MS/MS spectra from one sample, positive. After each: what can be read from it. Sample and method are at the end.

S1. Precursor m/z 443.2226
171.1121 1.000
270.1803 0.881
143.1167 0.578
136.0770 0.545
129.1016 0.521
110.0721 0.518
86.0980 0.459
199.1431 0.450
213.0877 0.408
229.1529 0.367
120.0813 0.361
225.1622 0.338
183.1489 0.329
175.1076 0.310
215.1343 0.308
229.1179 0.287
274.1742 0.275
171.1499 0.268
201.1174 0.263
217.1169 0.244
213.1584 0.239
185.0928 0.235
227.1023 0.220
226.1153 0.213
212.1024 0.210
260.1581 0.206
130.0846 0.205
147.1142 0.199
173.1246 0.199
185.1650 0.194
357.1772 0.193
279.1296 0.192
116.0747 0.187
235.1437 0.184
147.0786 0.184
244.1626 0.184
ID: Fragments with one fitting formula: 171.1499 C9H19N2O+, 120.0813 C8H10N+. Commonly read as 120.0813 (phenylalanine immonium), though other structures fit. It comes off at 3.1 min.

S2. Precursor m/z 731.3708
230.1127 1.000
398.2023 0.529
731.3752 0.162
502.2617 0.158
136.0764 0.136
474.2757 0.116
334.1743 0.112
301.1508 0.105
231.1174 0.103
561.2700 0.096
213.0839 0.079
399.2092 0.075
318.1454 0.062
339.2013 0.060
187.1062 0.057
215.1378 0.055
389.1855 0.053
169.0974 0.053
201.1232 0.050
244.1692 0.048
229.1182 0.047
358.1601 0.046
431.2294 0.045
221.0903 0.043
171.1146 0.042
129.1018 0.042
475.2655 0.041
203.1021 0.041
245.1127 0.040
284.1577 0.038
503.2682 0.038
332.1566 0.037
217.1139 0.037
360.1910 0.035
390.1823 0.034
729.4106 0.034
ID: Best ion formula, uncertain: C34H51N8O10+. It comes off at 3.1 min.
Peak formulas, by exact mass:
129.1018: C6H13N2O+
136.0764: C8H10NO+
169.0974: C8H13N2O2+
201.1232: C9H17N2O3+
203.1021: C8H15N2O4+
230.1127: C9H16N3O4+
244.1692: C16H22NO+
731.3752: C34H51N8O10+ (precursor)

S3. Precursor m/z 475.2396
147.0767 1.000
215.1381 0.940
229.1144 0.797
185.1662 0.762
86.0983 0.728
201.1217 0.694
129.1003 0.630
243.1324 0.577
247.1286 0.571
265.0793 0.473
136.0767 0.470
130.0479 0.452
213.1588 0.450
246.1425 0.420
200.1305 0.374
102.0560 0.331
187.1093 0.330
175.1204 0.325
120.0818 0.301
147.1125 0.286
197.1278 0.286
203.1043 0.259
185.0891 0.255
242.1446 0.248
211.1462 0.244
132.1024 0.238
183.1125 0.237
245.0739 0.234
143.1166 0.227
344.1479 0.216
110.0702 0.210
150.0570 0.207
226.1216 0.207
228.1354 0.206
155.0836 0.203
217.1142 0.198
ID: Best ion formula, uncertain: C20H35N4O9+. The call may need more than this one scan. It comes off at 3.1 min.
Peak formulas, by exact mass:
110.0702: C5H8N3+
120.0818: C8H10N+
132.1024: C6H14NO2+
136.0767: C8H10NO+
147.0767: C5H11N2O3+
147.1125: C6H15N2O2+
183.1125: C9H15N2O2+
187.1093: C11H13N3+•
197.1278: C10H17N2O2+
200.1305: C13H16N2+•
203.1043: C11H13N3O+•
213.1588: C11H21N2O2+
215.1381: C10H19N2O3+
226.1216: C15H16NO+
229.1144: C5H17N4O6+
243.1324: C11H19N2O4+
247.1286: C10H19N2O5+

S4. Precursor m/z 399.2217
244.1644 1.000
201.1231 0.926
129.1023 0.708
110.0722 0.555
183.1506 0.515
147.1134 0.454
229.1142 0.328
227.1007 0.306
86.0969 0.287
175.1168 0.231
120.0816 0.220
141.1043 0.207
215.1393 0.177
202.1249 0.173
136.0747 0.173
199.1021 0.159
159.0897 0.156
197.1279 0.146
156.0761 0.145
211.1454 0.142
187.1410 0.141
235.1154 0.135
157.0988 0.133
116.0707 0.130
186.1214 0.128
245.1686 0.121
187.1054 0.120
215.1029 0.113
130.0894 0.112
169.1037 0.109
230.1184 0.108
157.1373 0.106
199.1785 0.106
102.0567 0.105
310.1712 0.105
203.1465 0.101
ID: Fragments with one fitting formula: 156.0761 C6H10N3O2+, 120.0816 C8H10N+, 116.0707 C5H10NO2+, 86.0969 C5H12N+. Commonly read as 120.0816 (phenylalanine immonium), 86.0969 (leucine or isoleucine immonium), though other structures fit. It comes off at 3.1 min.

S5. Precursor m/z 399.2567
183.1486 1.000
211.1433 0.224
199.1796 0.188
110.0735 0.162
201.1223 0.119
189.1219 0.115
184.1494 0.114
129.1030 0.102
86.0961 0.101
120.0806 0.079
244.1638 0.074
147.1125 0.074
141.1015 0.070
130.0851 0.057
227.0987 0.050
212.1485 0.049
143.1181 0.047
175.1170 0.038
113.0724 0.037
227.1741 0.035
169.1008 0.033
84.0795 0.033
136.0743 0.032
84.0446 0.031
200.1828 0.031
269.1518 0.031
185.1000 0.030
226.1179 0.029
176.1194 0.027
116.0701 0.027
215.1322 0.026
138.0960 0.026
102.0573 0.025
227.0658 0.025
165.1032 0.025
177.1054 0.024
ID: Likely formula C19H34N4O5 ([M+H]+, ion C19H35N4O5+). Class: Polypeptides. It comes off at 3.1 min.
Peak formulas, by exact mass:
86.0961: C5H12N+
120.0806: C8H10N+
129.1030: C6H13N2O+
141.1015: C7H13N2O+
143.1181: C7H15N2O+
147.1125: C6H15N2O2+
183.1486: C10H19N2O+
199.1796: C11H23N2O+
201.1223: C9H17N2O3+
211.1433: C11H19N2O2+

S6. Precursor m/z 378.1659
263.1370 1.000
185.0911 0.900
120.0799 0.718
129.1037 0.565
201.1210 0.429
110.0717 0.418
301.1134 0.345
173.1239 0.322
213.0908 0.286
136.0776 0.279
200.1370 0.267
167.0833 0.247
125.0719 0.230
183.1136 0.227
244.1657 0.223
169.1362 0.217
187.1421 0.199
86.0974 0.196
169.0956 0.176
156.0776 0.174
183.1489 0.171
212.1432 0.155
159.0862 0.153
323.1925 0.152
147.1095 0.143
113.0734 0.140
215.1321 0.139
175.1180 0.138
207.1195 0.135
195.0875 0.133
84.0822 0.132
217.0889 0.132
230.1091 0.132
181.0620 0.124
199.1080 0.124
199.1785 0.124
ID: Fragments with one fitting formula: 125.0719 C6H9N2O+, 86.0974 C5H12N+. Commonly read as 86.0974 (leucine or isoleucine immonium), though other structures fit. It comes off at 3.1 min.

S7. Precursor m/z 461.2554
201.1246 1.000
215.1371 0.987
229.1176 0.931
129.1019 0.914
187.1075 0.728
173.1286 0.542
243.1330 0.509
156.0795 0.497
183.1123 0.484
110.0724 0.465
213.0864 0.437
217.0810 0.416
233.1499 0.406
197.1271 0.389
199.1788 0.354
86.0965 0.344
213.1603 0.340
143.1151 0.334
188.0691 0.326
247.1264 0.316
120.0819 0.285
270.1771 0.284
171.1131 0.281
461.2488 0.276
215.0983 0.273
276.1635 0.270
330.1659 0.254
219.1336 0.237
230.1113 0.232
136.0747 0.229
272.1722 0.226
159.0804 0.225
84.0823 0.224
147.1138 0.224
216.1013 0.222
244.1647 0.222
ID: Fragments with one fitting formula: 86.0965 C5H12N+. Commonly read as 86.0965 (leucine or isoleucine immonium), though other structures fit. It comes off at 3.1 min.

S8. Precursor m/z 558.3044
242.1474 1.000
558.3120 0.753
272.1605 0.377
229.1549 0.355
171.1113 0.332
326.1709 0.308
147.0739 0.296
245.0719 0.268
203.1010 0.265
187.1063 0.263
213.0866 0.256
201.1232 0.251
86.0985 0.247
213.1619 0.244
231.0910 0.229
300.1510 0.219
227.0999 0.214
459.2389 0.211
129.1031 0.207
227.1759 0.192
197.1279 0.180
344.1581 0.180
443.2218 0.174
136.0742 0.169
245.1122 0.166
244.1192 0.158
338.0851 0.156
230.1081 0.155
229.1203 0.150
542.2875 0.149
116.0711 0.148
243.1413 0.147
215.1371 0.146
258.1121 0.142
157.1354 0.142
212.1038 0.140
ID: Fragments with one fitting formula: 129.1031 C6H13N2O+, 116.0711 C5H10NO2+. It comes off at 3.1 min.

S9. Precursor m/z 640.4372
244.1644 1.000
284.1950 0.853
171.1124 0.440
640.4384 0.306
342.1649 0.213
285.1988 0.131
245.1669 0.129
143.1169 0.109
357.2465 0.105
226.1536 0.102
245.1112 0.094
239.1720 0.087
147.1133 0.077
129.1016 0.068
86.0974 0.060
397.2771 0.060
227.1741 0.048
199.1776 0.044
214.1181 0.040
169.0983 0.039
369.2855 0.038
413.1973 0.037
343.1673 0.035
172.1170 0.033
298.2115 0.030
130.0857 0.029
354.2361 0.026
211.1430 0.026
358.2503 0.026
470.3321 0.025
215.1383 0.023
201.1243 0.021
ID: Likely formula C31H57N7O7 ([M+H]+, ion C31H58N7O7+). It comes off at 3.1 min.
Peak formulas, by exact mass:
86.0974: C5H12N+
129.1016: C6H13N2O+
147.1133: C6H15N2O2+
171.1124: C8H15N2O2+
214.1181: C9H16N3O3+
239.1720: C8H23N4O4+
342.1649: C15H24N3O6+
357.2465: C12H33N6O6+
397.2771: C15H37N6O6+
640.4384: C31H58N7O7+ (precursor)

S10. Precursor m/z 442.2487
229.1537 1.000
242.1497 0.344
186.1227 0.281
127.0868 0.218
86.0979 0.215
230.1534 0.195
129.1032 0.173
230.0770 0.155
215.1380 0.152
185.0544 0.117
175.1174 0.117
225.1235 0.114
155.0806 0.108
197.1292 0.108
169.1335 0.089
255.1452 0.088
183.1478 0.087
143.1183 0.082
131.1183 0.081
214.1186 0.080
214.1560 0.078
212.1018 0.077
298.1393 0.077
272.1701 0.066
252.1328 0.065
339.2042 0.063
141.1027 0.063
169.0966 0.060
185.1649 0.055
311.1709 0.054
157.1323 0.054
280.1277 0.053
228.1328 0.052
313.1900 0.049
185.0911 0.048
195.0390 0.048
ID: Fragments with one fitting formula: 143.1183 C7H15N2O+, 141.1027 C7H13N2O+, 131.1183 C6H15N2O+, 129.1032 C6H13N2O+. It comes off at 3.1 min.

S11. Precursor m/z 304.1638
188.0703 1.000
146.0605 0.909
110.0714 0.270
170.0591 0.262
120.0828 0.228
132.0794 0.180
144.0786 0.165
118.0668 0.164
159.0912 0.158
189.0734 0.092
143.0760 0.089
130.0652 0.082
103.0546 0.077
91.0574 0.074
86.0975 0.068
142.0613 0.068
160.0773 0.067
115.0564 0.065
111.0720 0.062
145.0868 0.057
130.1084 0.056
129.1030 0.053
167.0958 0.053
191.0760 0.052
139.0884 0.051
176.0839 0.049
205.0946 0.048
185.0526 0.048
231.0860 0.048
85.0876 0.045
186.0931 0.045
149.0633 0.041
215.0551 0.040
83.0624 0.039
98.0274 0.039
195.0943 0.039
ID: Tentatively Val-trp, CC(C)C(N)C(=O)NC(Cc1c[nH]c2ccccc12)C(=O)O or a related isomer (C16H21N3O3, [M+H]+). Class: Carboxylic acids and derivatives. It comes off at 3.1 min.
Structure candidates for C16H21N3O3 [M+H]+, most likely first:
Val-trp, CC(C)C(N)C(=O)NC(Cc1c[nH]c2ccccc12)C(=O)O 0.59
2-(2-aminopentanoylamino)-3-(1H-indol-3-yl)propanoic acid, CCCC(N)C(=O)NC(Cc1c[nH]c2ccccc12)C(=O)O 0.07
tryptophylvaline, CC(C)C(NC(=O)C(N)Cc1c[nH]c2ccccc12)C(=O)O 0.04
none of these 0.30
Peak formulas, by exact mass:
103.0546: C8H7+
110.0714: C5H8N3+
129.1030: C6H13N2O+
130.0652: C9H8N+
142.0613: C5H8N3O2+
145.0868: C7H13O3+
146.0605: C9H8NO+
159.0912: C10H11N2+
170.0591: C11H8NO+
188.0703: C11H10NO2+

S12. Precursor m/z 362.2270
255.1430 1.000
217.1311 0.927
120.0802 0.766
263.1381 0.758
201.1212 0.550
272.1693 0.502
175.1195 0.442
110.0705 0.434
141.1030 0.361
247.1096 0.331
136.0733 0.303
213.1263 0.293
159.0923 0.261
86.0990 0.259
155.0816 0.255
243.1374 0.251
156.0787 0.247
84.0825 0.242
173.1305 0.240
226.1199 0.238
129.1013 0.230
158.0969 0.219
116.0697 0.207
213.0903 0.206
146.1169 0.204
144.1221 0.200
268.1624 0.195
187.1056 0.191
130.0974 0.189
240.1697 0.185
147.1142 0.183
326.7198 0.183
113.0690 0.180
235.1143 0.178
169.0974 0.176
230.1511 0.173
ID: Fragments with one fitting formula: 158.0969 C11H12N+, 141.1030 C7H13N2O+, 120.0802 C8H10N+, 116.0697 C5H10NO2+, 110.0705 C5H8N3+. Commonly read as 120.0802 (phenylalanine immonium), 110.0705 (histidine immonium), though other structures fit. Formula candidates: C16H32N3O6+ (72% of fragment height). It comes off at 3.1 min.

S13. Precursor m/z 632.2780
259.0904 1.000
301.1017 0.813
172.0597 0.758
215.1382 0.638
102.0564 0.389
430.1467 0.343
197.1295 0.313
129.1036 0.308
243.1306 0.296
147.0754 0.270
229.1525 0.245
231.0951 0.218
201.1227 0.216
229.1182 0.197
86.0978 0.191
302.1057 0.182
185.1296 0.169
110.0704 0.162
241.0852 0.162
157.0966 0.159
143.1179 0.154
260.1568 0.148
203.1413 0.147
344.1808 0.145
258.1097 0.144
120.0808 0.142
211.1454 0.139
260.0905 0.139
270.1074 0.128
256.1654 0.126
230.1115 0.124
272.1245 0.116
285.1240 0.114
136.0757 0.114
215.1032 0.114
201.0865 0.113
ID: Fragments with one fitting formula: 147.0754 C5H11N2O3+, 120.0808 C8H10N+. It comes off at 3.1 min.

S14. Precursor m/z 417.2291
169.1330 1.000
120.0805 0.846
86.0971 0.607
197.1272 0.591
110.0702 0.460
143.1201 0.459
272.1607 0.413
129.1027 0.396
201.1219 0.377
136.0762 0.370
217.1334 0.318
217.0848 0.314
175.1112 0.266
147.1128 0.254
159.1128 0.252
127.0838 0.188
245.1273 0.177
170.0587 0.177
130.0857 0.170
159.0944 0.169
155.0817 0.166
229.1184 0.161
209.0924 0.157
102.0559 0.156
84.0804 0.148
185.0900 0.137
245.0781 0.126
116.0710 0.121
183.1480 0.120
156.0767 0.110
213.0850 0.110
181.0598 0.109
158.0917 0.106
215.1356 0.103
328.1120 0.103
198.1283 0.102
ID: Fragments with one fitting formula: 158.0917 C6H12N3O2+, 147.1128 C6H15N2O2+, 136.0762 C8H10NO+, 129.1027 C6H13N2O+, 120.0805 C8H10N+, 116.0710 C5H10NO2+, 102.0559 C4H8NO2+, 86.0971 C5H12N+, 84.0804 C5H10N+. Commonly read as 136.0762 (tyrosine immonium), 120.0805 (phenylalanine immonium), 86.0971 (leucine or isoleucine immonium), though other structures fit. It comes off at 3.2 min.

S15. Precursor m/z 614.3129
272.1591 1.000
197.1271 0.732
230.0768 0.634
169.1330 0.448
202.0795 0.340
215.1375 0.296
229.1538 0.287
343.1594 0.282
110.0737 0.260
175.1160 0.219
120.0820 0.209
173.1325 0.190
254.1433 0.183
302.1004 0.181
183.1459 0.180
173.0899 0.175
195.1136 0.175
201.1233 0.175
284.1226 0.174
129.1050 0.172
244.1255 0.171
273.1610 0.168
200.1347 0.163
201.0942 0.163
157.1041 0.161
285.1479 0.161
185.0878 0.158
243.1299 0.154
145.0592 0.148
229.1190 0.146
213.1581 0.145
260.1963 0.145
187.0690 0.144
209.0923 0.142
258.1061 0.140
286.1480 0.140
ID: Likely formula C26H43N7O10 ([M+H]+, ion C26H44N7O10+). This scan alone may not settle the call. It comes off at 3.2 min.
Peak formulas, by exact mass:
169.1330: C9H17N2O+
173.1325: C13H17+
187.0690: C5H9N5O3+•
195.1136: C10H15N2O2+
197.1271: C8H15N5O+•
201.1233: C9H17N2O3+
209.0923: C10H13N2O3+
229.1538: C11H21N2O3+
230.0768: C8H12N3O5+
243.1299: C6H19N4O6+
244.1255: C5H18N5O6+
260.1963: C12H26N3O3+
285.1479: C18H21O3+

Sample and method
Organism: Mus musculus
Mass spectrometer: maXis 4G
Preparation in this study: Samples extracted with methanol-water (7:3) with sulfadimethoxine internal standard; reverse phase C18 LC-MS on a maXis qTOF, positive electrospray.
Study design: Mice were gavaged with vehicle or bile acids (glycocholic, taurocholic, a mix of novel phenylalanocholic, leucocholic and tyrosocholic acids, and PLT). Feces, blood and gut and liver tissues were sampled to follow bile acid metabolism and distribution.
Sample: extract: methanol-water (7:3); material: jejunum; treatment: glycocholic acid gavage
Data set: Bile acids gavage experiment
